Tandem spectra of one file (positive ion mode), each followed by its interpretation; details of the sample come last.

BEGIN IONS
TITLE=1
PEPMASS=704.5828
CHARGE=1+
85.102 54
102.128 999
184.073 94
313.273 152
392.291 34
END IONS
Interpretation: By mass alone: 102.128 C6H16N+, 85.102 C6H13+. No formula scored well. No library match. Retention time: 11.8 min. CE 25.

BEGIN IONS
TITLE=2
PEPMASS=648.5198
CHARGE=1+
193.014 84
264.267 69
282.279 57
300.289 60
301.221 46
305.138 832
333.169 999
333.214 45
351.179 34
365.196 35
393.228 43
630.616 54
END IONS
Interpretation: Ranked ion formulas (unconfirmed): C39H70NO6+ (71% of fragment height). Assuming C39H70NO6+: assigned ions: 393.228 C22H33O6+, 333.169 C19H25O5+, 305.138 C17H21O5+, 300.289 C18H38NO2+, 282.279 C18H36NO+, 193.014 C9H5O5+. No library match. Retention time: 11.8 min. CE 25.

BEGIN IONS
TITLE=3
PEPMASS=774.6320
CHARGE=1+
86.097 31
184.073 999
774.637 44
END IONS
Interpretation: Probably PC O-36:1, C44H88NO7P, as [M+H]+. This scan alone may not settle the call. Retention time: 11.6 min. CE 25.
Peak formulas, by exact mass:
184.073 C5H15NO4P+
774.637 precursor

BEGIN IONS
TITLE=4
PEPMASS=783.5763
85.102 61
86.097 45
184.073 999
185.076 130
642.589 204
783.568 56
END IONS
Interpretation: Probably PE-Cer 40:1;O2, C42H85N2O6P, as [M+K]+. This ion alone may not settle the call. The spectrum may be mixed. Retention time: 12.0 min. CE 25.
Peak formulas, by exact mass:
85.102 C6H13+
86.097 C5H12N+

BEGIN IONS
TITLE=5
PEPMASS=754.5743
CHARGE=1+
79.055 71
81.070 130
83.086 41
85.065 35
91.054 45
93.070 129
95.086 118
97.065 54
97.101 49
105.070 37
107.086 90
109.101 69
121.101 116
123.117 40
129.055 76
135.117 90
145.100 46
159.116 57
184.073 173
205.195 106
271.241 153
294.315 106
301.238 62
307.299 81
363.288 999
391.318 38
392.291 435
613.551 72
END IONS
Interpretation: Ion formula C43H81NO7P+; adduct and structure open. Retention time: 11.5 min. CE 25.

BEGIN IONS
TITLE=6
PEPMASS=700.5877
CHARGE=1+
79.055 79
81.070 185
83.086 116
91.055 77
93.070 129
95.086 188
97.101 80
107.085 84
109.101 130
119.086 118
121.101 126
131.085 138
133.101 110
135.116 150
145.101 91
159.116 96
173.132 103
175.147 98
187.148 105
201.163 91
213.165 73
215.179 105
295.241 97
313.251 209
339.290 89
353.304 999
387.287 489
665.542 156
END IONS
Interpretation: Ion formula C44H78NO5+; adduct and structure open. Retention time: 11.5 min. CE 25.

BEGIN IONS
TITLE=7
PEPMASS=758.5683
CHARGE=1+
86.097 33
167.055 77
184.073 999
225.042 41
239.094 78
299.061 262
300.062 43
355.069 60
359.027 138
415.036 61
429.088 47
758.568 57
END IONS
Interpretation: C42H81NO8P+; most likely C42H80NO8P as [M+H]+. No structure assigned. Class: Glycerophospholipids. The spectrum may be mixed. Retention time: 11.6 min. CE 25.
Peak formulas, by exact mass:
184.073 C5H15NO4P+
758.568 precursor

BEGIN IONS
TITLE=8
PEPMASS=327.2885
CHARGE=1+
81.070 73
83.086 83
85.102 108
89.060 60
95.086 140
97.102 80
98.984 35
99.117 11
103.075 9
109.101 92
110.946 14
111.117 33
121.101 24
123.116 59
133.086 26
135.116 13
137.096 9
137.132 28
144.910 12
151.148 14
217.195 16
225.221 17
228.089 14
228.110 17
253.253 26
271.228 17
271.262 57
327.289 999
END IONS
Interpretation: Tentatively the lipid MG 17:0 (C20H40O4, [M+H-H2O]+). Retention time: 11.7 min. CE 25.
Peak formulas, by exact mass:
81.070 C6H9+
83.086 C6H11+
85.102 C6H13+
95.086 C7H11+
97.102 C7H13+
99.117 C7H15+
103.075 C5H11O2+
109.101 C8H13+
111.117 C8H15+
121.101 C9H13+
123.116 C9H15+
135.116 C10H15+
137.096 C9H13O+
137.132 C10H17+
151.148 C11H19+
225.221 C15H29O+
253.253 C17H33O+ (C3H6O2 lost)
271.228 C16H31O3+ (C4H8 lost)
327.289 precursor

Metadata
Source: Mus musculus
Acquired on: Thermo Q Exactive Plus Orbitrap
Method: positive mode, reversed phase C18
Genotype: wild type
Material: liver
Treatment: 24 h fasting, no NAC
This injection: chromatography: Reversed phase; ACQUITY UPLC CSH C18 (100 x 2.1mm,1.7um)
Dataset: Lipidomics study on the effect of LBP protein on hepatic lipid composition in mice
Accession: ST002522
